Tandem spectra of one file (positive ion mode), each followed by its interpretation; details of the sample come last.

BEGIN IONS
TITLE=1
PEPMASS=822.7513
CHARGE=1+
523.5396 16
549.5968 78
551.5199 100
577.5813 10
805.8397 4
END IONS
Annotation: Best ion formula, uncertain: C51H100NO6+. A better scan would help confirm this. RT = 27.9 min

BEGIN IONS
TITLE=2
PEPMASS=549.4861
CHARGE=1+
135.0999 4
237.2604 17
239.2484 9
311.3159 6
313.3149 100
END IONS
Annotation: Best ion formula, uncertain: C35H65O4+. A better scan would help confirm this. Some main peaks are unassigned, so the spectrum may be mixed. RT = 27.9 min

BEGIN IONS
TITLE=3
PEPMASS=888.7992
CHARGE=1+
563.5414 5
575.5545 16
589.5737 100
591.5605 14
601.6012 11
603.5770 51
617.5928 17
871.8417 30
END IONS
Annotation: Best ion formula, uncertain: C56H106NO6+. RT = 28.0 min

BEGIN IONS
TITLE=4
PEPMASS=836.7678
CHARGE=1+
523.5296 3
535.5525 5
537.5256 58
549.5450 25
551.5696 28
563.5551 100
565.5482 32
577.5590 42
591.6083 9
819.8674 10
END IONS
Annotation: Composition C52H102NO6+; not identified further. A better scan would help confirm this. RT = 28.0 min

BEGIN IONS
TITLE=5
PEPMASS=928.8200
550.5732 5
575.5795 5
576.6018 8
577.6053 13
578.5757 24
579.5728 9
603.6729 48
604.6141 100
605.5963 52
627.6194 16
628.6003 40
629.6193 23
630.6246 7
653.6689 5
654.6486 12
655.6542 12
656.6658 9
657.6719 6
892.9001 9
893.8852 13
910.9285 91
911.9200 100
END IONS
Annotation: Composition C59H108NO6+; not identified further. The selected precursor is its M+2 isotope peak. RT = 28.1 min

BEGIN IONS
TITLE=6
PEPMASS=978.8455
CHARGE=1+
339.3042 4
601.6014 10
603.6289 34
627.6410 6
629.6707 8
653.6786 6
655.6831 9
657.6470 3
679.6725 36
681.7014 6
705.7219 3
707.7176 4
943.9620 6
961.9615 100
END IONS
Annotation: Peaks explained: 679.6725 C48H87O+, 653.6786 C43H89O3+. Best ion formula, uncertain: C63H112NO6+. Some main peaks are unassigned, so the spectrum may be mixed. RT = 28.1 min

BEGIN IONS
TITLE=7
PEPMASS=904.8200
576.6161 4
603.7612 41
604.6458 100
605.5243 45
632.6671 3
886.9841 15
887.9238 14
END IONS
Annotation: Best ion formula, uncertain: C57H108NO6+. The selected precursor is its M+2 isotope peak. RT = 28.2 min

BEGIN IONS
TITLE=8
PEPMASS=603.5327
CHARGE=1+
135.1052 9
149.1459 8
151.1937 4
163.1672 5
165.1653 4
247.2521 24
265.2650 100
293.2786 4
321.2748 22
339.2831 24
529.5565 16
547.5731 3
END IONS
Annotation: Best ion formula, uncertain: C39H71O4+. A better scan would help confirm this. Some main peaks are unassigned, so the spectrum may be mixed. RT = 28.2 min

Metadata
Source: Homo sapiens
MS platform: LTQ Orbitrap Velos
Extract: chloroform/methanol lipid phase (MPLEx)
Time: 0 h
Treatment: mock infection (no virus)
Material: hepatocarcinoma cell line cells
Method: lipidomics LC-MS/MS positive mode, LTQ Orbitrap Velos
Dataset: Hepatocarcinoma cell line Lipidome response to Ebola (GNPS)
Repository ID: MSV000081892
